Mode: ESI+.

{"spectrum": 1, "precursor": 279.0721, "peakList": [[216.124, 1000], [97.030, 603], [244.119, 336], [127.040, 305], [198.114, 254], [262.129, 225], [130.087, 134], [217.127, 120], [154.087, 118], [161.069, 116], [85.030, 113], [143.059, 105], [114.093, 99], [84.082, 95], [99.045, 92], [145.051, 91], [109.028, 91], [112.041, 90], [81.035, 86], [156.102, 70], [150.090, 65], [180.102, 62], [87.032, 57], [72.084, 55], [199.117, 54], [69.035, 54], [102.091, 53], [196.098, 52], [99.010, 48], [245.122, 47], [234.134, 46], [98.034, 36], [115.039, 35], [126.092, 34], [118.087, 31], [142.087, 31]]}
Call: Fragments with one fitting formula: 112.041 C5H6NO2+, 97.030 C5H5O2+, 85.030 C4H5O2+, 81.035 C5H5O+, 69.035 C4H5O+. No confident formula. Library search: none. Eluted at 0.3 min.

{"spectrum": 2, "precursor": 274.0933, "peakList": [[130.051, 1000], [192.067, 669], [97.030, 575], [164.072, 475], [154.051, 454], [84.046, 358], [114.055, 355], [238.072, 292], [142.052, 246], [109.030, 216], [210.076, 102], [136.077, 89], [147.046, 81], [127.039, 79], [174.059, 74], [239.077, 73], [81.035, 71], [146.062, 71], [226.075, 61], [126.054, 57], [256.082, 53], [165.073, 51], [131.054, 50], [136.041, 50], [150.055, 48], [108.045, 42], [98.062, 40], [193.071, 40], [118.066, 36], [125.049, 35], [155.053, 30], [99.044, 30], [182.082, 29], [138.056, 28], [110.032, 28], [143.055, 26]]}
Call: Precursor loses 2 H2O to 238.072, C5H8O4 to 142.052. Peaks explained: 192.067 C10H10NO3+, 164.072 C9H10NO2+, 154.051 C7H8NO3+, 130.051 C5H8NO3+. Likely formula C11H15NO7 ([M+H]+, ion C11H16NO7+). Likely class: Carboxylic acids and derivatives. Confidence 0.75. Eluted at 0.3 min.
Structure candidates for C11H17NO8 [M+H-H2O]+, most likely first: O=C(O)C1CCC(=O)N1CC1(O)OCC(O)C(O)C1O: 0.08; N-Fructosyl pyroglutamate, O=C(O)C1CCC(=O)N1CC1(O)OC(CO)C(O)C1O: 0.07; none of these: 0.85

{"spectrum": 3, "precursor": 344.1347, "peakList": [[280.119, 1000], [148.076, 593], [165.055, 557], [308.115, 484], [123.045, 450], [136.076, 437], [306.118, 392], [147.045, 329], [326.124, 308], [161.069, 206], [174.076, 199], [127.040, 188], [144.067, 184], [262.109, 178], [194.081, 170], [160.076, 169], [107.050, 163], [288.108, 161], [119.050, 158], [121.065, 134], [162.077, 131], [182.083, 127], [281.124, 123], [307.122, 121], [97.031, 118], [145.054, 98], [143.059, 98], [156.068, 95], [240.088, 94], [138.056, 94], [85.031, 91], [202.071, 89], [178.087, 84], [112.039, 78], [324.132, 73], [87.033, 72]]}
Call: Precursor loses H2O to 326.124, 2 H2O to 308.115, CH2O2 + H2O to 280.119, C6H10O5 to 182.083. Fragment formulas: 280.119 C14H18NO5+, 165.055 C9H9O3+, 148.076 C9H10NO+. [M+H]+ of C15H21NO8; probably N-Fructosyl tyrosine, O=C(O)C(Cc1ccc(O)cc1)NCC1(O)OC(CO)C(O)C1O or a near isomer. Likely class: Carboxylic acids and derivatives. Confidence 0.79. Eluted at 0.4 min.
Structure candidates for C15H21NO8 [M+H]+, most likely first: N-(1-deoxy-fructopyranos-1-yl)-tyrosine betaine, O=C(O)C(Cc1ccc(O)cc1)NCC1(O)OCC(O)C(O)C1O: 0.16; N-Fructosyl tyrosine, O=C(O)C(Cc1ccc(O)cc1)NCC1(O)OC(CO)C(O)C1O: 0.16; O=C(O)C(Cc1ccc(O)cc1)NCC(=O)C(O)C(O)C(O)CO: 0.04; none of these: 0.64

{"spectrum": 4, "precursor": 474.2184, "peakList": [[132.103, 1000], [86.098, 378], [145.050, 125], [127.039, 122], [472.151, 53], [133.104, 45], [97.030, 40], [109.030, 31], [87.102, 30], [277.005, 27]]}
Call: Fragments with one fitting formula: 86.098 C5H12N+. Possible markers: 86.098 (leucine or isoleucine immonium). Candidate ion formulas, none certain: C18H36NO13+ (82% of fragment height). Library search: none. Eluted at 0.4 min.

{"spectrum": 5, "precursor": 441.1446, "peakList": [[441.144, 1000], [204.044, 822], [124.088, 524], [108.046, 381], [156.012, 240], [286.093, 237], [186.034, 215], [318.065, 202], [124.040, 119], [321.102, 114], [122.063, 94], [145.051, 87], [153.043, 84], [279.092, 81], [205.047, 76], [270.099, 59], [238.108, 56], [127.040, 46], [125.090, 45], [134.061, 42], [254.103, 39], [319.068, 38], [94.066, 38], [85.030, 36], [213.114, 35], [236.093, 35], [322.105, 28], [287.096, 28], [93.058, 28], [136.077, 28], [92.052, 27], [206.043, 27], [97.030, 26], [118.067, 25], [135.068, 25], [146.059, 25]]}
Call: Fragment formulas: 156.012 C6H6NO2S+, 124.088 C6H10N3+, 108.046 C6H6NO+. [M+H]+ of C18H24N4O7S; best candidate, uncertain: Cc1cc(C)nc(NS(=O)(=O)c2ccc(NC3OC(CO)C(O)C(O)C3O)cc2)n1. Likely class: Benzene and substituted derivatives. Confidence 0.63. Eluted at 1.1 min.
Structure candidates for C18H24N4O7S [M+H]+, most likely first: Cc1cc(C)nc(NS(=O)(=O)c2ccc(NC3OC(CO)C(O)C(O)C3O)cc2)n1: 0.63; none of these: 0.37

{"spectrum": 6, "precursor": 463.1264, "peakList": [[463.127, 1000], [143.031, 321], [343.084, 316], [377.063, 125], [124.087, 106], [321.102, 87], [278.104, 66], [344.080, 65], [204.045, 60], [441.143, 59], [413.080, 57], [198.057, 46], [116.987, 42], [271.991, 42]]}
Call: [M+Na]+ of C18H24N4O7S, probably Cc1cc(C)nc(NS(=O)(=O)c2ccc(NC3OC(CO)C(O)C(O)C3O)cc2)n1. Likely class: Benzene and substituted derivatives. Another ion of the same compound would help confirm this. Confidence 0.70. Eluted at 1.1 min.

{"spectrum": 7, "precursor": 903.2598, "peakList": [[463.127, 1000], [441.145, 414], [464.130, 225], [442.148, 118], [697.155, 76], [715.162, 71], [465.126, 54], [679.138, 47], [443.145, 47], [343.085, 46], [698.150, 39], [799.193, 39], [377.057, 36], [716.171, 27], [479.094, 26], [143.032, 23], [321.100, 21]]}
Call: [2M+Na]+ of C18H24N4O7S; best candidate, uncertain: Cc1cc(C)nc(NS(=O)(=O)c2ccc(NC3OC(CO)C(O)C(O)C3O)cc2)n1. Another ion of the same compound would help confirm this. Confidence 0.60. Eluted at 1.1 min.

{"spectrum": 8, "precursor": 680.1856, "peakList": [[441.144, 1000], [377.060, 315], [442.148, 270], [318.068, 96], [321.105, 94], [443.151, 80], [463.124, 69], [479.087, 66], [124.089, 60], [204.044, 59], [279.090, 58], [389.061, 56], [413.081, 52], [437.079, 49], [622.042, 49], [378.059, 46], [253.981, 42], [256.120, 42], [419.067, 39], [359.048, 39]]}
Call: Candidate ion formulas, none certain: C30H34NO17+ (96% of fragment height). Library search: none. Eluted at 1.1 min.

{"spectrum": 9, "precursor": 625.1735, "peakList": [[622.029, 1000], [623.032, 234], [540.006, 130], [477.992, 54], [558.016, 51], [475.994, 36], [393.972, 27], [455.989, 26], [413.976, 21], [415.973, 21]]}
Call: Ion formula C28H33O16+; adduct and structure open. Much of the strong signal is not assigned to this ion. Eluted at 1.3 min.

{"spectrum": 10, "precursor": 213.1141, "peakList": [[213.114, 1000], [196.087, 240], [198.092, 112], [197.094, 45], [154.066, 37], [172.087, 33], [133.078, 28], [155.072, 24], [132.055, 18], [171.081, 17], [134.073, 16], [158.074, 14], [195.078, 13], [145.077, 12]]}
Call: Ion formula C12H13N4+; adduct and structure open. This scan alone may not settle the call. Confidence 0.98. Eluted at 3.0 min.

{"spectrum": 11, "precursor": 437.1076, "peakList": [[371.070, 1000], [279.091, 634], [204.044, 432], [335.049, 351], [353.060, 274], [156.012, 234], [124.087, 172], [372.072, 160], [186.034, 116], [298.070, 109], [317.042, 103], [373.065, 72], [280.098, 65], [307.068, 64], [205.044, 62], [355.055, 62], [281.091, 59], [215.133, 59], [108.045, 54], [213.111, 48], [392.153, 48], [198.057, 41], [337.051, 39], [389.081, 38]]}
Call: Tentative composition C20H21O11+. This scan alone may not settle the call. Much of the strong signal is not assigned to this ion. Eluted at 3.0 min.

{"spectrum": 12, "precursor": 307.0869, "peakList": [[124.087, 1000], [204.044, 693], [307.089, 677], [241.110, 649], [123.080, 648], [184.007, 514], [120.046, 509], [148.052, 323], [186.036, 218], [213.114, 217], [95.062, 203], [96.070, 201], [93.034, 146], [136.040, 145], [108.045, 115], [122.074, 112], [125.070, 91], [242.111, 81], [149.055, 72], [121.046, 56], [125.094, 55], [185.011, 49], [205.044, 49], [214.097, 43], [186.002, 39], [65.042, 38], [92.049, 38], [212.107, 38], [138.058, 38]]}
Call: Fragment formulas: 241.110 C13H13N4O+, 204.044 C6H10N3O3S+, 184.007 C7H6NO3S+, 148.052 C7H6N3O+, 124.087 C6H10N3+, 120.046 C7H6NO+. [M+H]+ of C13H14N4O3S, probably Cc1cc(C)nc(NS(=O)(=O)c2ccc(NC=O)cc2)n1. Likely class: Benzene and substituted derivatives. Confidence 0.72. Eluted at 3.1 min.
Structure candidates for C13H14N4O3S [M+H]+, most likely first: Cc1cc(C)nc(NS(=O)(=O)c2ccc(NC=O)cc2)n1: 0.72; none of these: 0.28

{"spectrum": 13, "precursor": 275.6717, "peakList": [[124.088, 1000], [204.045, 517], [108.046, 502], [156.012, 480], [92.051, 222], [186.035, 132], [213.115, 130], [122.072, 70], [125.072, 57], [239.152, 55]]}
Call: No confident formula. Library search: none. Eluted at 3.2 min.

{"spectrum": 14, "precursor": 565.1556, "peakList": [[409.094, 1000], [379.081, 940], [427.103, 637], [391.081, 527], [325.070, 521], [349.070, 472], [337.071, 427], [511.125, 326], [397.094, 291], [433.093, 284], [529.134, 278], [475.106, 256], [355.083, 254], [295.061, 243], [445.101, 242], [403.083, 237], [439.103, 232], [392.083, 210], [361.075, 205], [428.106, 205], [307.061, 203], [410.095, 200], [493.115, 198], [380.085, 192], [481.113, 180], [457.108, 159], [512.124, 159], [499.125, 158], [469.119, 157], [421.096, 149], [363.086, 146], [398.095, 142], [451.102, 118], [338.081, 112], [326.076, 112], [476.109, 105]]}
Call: Precursor loses 2 H2O to 529.134, 3 H2O to 511.125. Ion formula C26H29O14+; adduct and structure open. Likely class: Flavonoids. Confidence 1.00. Eluted at 3.5 min.

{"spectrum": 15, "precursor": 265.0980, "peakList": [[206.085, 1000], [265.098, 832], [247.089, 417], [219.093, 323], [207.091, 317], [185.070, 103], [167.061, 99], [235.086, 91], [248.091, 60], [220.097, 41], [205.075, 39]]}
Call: Precursor loses H2O to 247.089, CH2O2 to 219.093. Peaks explained: 247.089 C16H11N2O+, 235.086 C15H11N2O+, 219.093 C15H11N2+, 167.061 C11H7N2+. [M+H]+ of C16H12N2O2, probably Perlolyrine, OCc1ccc(-c2nccc3c2[nH]c2ccccc23)o1. Confidence 0.74. Eluted at 3.9 min.
Structure candidates for C16H12N2O2 [M+H]+, most likely first: Perlolyrine, OCc1ccc(-c2nccc3c2[nH]c2ccccc23)o1: 0.74; none of these: 0.26

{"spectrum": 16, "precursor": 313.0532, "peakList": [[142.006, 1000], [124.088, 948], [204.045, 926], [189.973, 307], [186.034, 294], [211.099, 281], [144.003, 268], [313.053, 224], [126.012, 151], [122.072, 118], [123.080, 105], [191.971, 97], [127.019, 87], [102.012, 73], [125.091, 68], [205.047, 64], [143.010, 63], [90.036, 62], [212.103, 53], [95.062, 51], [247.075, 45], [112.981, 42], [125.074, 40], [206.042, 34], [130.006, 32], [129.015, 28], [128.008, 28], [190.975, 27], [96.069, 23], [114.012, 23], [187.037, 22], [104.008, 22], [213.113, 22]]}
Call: Fragments: 211.099 C12H11N4+, 189.973 C6H5ClNO2S+, 142.006 C6H5ClNO+, 124.088 C6H10N3+, 122.072 C6H8N3+, 90.036 C6H4N+. [M+H]+ of C12H13ClN4O2S; best candidate, uncertain: Cc1cc(C)nc(NS(=O)(=O)c2ccc(N)c(Cl)c2)n1. Likely class: Benzene and substituted derivatives. Confidence 0.65. Eluted at 4.2 min.
Structure candidates for C12H13ClN4O2S [M+H]+, most likely first: Cc1cc(C)nc(NS(=O)(=O)c2ccc(N)c(Cl)c2)n1: 0.65; Cc1cc(C)nc(NS(=O)(=O)c2ccc(N)cc2Cl)n1: 0.05; none of these: 0.30

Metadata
Source given for the study: food metagenome
Instrument: maXis
Sample metadata: method: C18 reverse phase, positive ESI, maXis Impact HD; extract: ethanol-water (19:1); food source: plant; material: black olives cream
Title: GFOP - Food - Italy - Italy plate2
